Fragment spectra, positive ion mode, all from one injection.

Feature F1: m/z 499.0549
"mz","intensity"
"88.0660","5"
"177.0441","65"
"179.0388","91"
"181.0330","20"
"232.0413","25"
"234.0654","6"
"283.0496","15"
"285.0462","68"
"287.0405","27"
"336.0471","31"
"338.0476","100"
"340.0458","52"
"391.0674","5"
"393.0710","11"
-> Reads as inorganic or metal-containing ion. A better scan would help confirm this. Retention time: 22 s.

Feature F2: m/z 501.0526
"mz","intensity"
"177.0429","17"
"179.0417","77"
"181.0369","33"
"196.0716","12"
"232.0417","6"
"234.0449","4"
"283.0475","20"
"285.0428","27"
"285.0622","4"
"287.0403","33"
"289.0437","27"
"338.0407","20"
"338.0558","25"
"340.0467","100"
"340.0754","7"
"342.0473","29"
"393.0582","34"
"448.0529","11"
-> Reads as inorganic or metal-containing ion. A better scan would help confirm this. Retention time: 22 s.

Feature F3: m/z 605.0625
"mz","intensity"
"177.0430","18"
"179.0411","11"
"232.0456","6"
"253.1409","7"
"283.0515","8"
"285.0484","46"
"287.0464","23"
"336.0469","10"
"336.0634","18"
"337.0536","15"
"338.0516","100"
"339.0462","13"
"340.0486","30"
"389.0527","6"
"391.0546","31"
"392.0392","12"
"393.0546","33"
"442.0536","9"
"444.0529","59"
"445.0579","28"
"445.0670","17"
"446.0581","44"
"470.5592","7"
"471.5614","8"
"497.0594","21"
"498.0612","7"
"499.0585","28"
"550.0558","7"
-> Reads as inorganic or metal-containing ion. A better scan would help confirm this. Retention time: 22 s.

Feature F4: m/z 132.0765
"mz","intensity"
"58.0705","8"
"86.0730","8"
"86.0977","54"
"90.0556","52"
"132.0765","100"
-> Composition C4H10N3O2+; not identified further. A better scan would help confirm this. Retention time: 23 s.

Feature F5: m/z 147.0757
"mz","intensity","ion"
"56.0523","13",""
"84.0452","100","C4H6NO+"
"101.0710","12","C4H9N2O+"
"104.9970","9",""
"105.9964","9",""
"130.0479","50",""
"147.0749","37",""
-> [M+H]+ of C5H10N2O3, probably Glutamine, NC(=O)CCC(N)C(=O)O. Class: Carboxylic acids and derivatives. A better scan would help confirm this. Retention time: 23 s.
Ranked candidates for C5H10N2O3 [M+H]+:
- Glutamine, NC(=O)CCC(N)C(=O)O, p=84%
- none of these, p=16%

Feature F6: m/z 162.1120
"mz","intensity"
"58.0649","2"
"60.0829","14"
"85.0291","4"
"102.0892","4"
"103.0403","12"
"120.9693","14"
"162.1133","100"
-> Composition C7H16NO3+; not identified further. Retention time: 24 s.

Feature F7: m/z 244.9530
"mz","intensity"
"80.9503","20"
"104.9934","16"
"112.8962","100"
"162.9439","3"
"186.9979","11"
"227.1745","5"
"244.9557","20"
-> Reads as inorganic or metal-containing ion. Retention time: 24 s.

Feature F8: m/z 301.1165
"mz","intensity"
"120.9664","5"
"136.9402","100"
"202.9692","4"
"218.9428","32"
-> Tentative composition C16H17N2O4+. May be an in-source fragment. Much of the strong signal is not assigned to this ion. Retention time: 24 s.

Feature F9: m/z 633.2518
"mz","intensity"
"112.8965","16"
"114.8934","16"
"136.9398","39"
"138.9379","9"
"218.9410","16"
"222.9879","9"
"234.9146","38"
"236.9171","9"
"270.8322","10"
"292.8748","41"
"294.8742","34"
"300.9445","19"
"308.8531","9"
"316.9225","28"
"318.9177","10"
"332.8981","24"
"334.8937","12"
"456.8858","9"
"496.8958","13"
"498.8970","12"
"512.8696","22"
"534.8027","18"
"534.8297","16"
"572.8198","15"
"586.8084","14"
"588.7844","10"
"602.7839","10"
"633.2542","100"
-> Composition C33H37N4O9+; not identified further. A better scan would help confirm this. Much of the strong signal is not assigned to this ion. Retention time: 25 s.

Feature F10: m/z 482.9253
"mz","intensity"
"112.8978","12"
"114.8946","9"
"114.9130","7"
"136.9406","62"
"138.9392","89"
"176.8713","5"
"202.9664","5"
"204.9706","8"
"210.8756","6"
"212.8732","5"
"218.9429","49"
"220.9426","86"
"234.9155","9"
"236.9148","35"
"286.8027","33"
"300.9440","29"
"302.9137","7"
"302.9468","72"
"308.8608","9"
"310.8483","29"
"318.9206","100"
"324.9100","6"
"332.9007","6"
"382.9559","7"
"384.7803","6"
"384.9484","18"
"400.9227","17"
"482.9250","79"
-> Reads as inorganic or metal-containing ion. Retention time: 26 s.

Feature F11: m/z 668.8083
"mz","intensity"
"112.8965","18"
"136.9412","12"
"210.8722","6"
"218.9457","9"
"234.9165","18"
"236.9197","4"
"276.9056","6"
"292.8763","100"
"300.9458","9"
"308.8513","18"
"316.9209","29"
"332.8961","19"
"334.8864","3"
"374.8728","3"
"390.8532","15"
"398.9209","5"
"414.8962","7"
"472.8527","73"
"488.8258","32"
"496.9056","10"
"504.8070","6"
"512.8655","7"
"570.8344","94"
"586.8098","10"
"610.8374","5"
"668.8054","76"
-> Reads as inorganic or metal-containing ion. Retention time: 26 s.

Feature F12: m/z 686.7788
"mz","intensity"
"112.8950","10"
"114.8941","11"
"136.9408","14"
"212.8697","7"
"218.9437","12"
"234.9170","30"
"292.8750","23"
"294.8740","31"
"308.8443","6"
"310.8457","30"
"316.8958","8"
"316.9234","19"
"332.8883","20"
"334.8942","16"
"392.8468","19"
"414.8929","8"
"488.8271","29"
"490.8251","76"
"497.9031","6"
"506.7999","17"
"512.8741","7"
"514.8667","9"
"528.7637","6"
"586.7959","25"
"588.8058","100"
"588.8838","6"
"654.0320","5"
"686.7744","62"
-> Reads as inorganic or metal-containing ion. Retention time: 26 s.

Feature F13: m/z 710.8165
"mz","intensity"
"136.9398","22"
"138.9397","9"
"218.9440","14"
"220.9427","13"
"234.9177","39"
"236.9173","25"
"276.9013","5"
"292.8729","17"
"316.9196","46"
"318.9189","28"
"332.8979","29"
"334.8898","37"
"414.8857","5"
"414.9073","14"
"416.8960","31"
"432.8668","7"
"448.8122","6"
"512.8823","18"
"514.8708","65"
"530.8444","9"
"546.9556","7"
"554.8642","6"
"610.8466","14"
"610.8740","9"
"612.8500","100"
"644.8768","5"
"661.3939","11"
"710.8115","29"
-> Probably not a sample metabolite as such: salt cluster ion, C9H13O20PNa7K2+. Retention time: 26 s.

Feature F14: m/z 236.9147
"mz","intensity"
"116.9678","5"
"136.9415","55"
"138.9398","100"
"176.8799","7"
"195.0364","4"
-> Reads as inorganic or metal-containing ion. Retention time: 28 s.

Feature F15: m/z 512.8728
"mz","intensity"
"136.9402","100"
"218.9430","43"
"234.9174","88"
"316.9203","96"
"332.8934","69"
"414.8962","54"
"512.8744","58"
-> Reads as inorganic or metal-containing ion. Retention time: 29 s.

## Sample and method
Sample origin: Homo sapiens
Treatment: aromatase inhibitor therapy
Method: positive mode
Clinical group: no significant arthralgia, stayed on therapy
Time: 3 months
Material: serum
Project: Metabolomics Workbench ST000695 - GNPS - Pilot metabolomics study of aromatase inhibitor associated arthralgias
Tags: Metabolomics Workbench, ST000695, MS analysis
